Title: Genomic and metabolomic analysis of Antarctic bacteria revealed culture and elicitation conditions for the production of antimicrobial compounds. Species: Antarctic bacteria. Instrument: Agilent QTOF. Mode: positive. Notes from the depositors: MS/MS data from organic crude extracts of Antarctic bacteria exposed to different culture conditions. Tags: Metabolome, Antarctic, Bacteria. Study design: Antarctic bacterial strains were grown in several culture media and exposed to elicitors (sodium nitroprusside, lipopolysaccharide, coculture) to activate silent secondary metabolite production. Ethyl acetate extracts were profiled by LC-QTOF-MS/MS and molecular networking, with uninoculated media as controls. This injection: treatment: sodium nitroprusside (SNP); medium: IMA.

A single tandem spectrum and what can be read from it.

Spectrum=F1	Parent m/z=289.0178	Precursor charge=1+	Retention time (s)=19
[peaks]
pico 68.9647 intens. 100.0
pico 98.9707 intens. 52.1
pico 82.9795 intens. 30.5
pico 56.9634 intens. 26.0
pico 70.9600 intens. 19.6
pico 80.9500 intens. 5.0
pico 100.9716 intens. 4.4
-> Reads as inorganic or metal-containing ion.
